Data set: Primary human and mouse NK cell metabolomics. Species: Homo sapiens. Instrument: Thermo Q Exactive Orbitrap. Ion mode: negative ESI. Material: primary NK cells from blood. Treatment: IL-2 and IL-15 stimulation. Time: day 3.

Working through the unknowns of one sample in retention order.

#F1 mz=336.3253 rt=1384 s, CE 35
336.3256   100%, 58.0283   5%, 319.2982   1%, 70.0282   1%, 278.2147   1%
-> Tentative composition C22H42NO-.

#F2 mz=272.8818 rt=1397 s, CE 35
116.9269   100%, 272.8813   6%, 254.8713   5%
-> Likely inorganic or metal-containing ion. This scan alone may not settle the call. (p = 0.78)

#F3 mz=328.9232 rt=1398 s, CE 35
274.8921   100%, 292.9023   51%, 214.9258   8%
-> Likely inorganic or metal-containing ion. (p = 0.80)

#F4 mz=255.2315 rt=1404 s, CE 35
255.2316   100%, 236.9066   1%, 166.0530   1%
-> C16H31O2-; most likely C16H32O2 as [M-H]-. No structure assigned.

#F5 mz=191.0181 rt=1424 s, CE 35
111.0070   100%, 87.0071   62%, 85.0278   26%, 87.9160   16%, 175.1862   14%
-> Tentative composition C6H7O7-. Much of the strong signal is not assigned to this ion.

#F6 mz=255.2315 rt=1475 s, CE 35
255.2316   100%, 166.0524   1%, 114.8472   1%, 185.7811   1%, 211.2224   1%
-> Tentative composition C16H31O2-.

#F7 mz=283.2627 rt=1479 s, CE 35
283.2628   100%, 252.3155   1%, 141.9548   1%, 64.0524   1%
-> Tentative composition C18H35O2-.

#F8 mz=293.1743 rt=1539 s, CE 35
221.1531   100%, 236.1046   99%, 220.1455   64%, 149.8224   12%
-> The ion is C17H25O4-. This scan alone may not settle the call.

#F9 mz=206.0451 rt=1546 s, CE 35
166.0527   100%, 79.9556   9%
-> Tentative formulas, best first: C10H8NO4- (56% of fragment height). Top candidate: [M-H]- of C10H9NO4. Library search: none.

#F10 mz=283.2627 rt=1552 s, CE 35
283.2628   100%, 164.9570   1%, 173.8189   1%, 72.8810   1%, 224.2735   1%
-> Tentative composition C18H35O2-.

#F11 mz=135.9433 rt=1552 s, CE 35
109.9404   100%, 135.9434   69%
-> Likely inorganic or metal-containing ion. (p = 0.65)

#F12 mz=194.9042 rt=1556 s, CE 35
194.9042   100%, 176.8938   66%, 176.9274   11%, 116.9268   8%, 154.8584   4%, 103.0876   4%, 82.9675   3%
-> Likely inorganic or metal-containing ion. (p = 0.80)

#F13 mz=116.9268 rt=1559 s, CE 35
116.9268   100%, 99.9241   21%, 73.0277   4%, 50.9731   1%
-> Likely inorganic or metal-containing ion. (p = 0.65)

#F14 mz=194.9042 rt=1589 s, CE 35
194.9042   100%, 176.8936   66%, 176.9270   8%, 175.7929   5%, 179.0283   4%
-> Likely inorganic or metal-containing ion. (p = 0.65)

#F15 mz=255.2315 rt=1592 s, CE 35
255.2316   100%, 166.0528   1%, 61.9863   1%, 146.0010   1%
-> Tentative composition C16H31O2-.

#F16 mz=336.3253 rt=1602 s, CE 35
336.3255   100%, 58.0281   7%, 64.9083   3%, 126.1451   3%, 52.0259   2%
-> Tentative composition C22H42NO-.

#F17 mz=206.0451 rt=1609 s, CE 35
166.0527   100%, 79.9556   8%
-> Tentative formulas, best first: C10H8NO4- (59% of fragment height). Top candidate: [M-H]- of C10H9NO4. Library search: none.

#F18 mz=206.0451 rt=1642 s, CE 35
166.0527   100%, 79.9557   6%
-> Tentative formulas, best first: C10H8NO4- (61% of fragment height). Top candidate: [M-H]- of C10H9NO4. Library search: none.

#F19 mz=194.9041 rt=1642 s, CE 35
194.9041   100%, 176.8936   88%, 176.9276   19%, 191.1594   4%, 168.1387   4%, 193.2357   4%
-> Likely inorganic or metal-containing ion. (p = 0.65)

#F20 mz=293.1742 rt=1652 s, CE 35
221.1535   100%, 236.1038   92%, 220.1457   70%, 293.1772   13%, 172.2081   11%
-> The ion is C17H25O4-. This scan alone may not settle the call.

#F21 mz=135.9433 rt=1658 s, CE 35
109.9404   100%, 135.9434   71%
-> Likely inorganic or metal-containing ion. (p = 0.65)

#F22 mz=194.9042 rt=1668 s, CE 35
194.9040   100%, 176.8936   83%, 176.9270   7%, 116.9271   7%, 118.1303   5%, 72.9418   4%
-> Likely inorganic or metal-containing ion. (p = 0.80)

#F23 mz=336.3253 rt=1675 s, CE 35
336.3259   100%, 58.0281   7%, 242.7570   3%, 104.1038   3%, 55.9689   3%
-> Tentative composition C22H42NO-.
